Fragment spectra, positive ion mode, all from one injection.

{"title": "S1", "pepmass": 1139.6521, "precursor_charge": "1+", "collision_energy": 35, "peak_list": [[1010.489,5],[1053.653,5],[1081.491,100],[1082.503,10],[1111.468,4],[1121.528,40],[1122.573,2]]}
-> Ion formula probably C60H92KN8O11+. Another ion of the same compound would help confirm this. Some main peaks are unassigned, so the spectrum may be mixed. RT 50.8 min.

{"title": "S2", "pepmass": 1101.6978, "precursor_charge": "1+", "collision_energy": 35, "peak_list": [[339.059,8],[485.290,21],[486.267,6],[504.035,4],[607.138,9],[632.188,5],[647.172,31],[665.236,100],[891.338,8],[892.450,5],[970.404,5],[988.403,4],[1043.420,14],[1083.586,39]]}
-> Tentatively Aureobasidin A, CCC(C)C1NC(=O)C2CCCN2C(=O)C(Cc2ccccc2)N(C)C(=O)C(Cc2ccccc2)NC(=O)C(C(C)C)N(C)C(=O)C(C(C)CC)OC(=O)C(C(C)(C)O)N(C)C(=O)C(CC(C)C)NC(=O)C(C(C)C)N(C)C1=O or a related isomer (C60H92N8O11, [M+H]+). This scan alone may not settle the call. RT 50.8 min.
Fragment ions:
- m/z 665.236 C30H33N8O10+
- m/z 632.188 C32H30N3O11+
- m/z 607.138 C27H23N6O11+
Candidates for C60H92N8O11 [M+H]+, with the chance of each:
- 0.52 Aureobasidin A, CCC(C)C1NC(=O)C2CCCN2C(=O)C(Cc2ccccc2)N(C)C(=O)C(Cc2ccccc2)NC(=O)C(C(C)C)N(C)C(=O)C(C(C)CC)OC(=O)C(C(C)(C)O)N(C)C(=O)C(CC(C)C)NC(=O)C(C(C)C)N(C)C1=O
- 0.03 CCC(C)C1OC(=O)C(C(C)(C)O)N(C)C(=O)C(CC(C)C)NC(=O)C(C(C)C)N(C)C(=O)C(CC(C)C)NC(=O)C2CCCN2C(=O)C(Cc2ccccc2)N(C)C(=O)C(Cc2ccccc2)NC(=O)C(C(C)C)N(C)C1=O
- 0.45 other

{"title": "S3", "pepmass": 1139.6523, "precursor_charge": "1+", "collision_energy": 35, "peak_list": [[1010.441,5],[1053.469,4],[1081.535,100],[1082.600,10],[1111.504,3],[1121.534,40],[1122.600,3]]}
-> Ion formula probably C60H92KN8O11+. Another ion of the same compound would help confirm this. Some main peaks are unassigned, so the spectrum may be mixed. RT 50.8 min.

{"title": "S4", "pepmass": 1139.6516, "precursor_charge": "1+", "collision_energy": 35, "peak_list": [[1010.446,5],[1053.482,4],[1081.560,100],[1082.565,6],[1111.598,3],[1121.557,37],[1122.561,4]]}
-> Ion formula probably C60H92KN8O11+. Another ion of the same compound would help confirm this. Some main peaks are unassigned, so the spectrum may be mixed. RT 50.8 min.

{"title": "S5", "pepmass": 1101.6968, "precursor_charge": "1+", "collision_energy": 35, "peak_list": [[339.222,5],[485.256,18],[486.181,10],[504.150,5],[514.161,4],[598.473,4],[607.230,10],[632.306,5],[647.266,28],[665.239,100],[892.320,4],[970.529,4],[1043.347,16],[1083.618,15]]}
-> Tentatively Aureobasidin A, CCC(C)C1NC(=O)C2CCCN2C(=O)C(Cc2ccccc2)N(C)C(=O)C(Cc2ccccc2)NC(=O)C(C(C)C)N(C)C(=O)C(C(C)CC)OC(=O)C(C(C)(C)O)N(C)C(=O)C(CC(C)C)NC(=O)C(C(C)C)N(C)C1=O or a related isomer (C60H92N8O11, [M+H]+). This scan alone may not settle the call. RT 50.8 min.
Fragment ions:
- m/z 339.222 C13H31N4O6+
Candidates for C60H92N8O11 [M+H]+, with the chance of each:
- 0.52 Aureobasidin A, CCC(C)C1NC(=O)C2CCCN2C(=O)C(Cc2ccccc2)N(C)C(=O)C(Cc2ccccc2)NC(=O)C(C(C)C)N(C)C(=O)C(C(C)CC)OC(=O)C(C(C)(C)O)N(C)C(=O)C(CC(C)C)NC(=O)C(C(C)C)N(C)C1=O
- 0.03 CCC(C)C1OC(=O)C(C(C)(C)O)N(C)C(=O)C(CC(C)C)NC(=O)C(C(C)C)N(C)C(=O)C(CC(C)C)NC(=O)C2CCCN2C(=O)C(Cc2ccccc2)N(C)C(=O)C(Cc2ccccc2)NC(=O)C(C(C)C)N(C)C1=O
- 0.45 other

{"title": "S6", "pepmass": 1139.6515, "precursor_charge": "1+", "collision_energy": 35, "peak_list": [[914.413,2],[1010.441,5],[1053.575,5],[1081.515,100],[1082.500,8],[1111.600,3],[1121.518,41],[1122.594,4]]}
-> Ion formula probably C60H92KN8O11+. Another ion of the same compound would help confirm this. Some main peaks are unassigned, so the spectrum may be mixed. RT 50.8 min.

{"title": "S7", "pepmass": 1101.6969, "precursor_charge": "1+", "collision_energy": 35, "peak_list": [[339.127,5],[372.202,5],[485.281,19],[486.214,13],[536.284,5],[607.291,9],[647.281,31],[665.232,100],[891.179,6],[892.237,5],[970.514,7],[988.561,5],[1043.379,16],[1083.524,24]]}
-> Tentatively Aureobasidin A, CCC(C)C1NC(=O)C2CCCN2C(=O)C(Cc2ccccc2)N(C)C(=O)C(Cc2ccccc2)NC(=O)C(C(C)C)N(C)C(=O)C(C(C)CC)OC(=O)C(C(C)(C)O)N(C)C(=O)C(CC(C)C)NC(=O)C(C(C)C)N(C)C1=O or a related isomer (C60H92N8O11, [M+H]+). RT 50.9 min.
Fragment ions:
- m/z 665.232 C30H33N8O10+
Candidates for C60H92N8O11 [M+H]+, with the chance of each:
- 0.56 Aureobasidin A, CCC(C)C1NC(=O)C2CCCN2C(=O)C(Cc2ccccc2)N(C)C(=O)C(Cc2ccccc2)NC(=O)C(C(C)C)N(C)C(=O)C(C(C)CC)OC(=O)C(C(C)(C)O)N(C)C(=O)C(CC(C)C)NC(=O)C(C(C)C)N(C)C1=O
- 0.44 other

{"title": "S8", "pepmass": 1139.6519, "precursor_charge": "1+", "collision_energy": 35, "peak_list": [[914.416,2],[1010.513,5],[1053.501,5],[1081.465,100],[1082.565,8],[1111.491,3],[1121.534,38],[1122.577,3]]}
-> Ion formula probably C60H92KN8O11+. Another ion of the same compound would help confirm this. Some main peaks are unassigned, so the spectrum may be mixed. RT 50.9 min.

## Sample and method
Study organism: Spinacia oleracea
Acquired on: LTQ-FT (Thermo Fisher Scientific)
Sample metadata: treatment: UV cut film; tissue: leaf; cultivar: Wasesaradaakari; organism: Spinacia oleracea
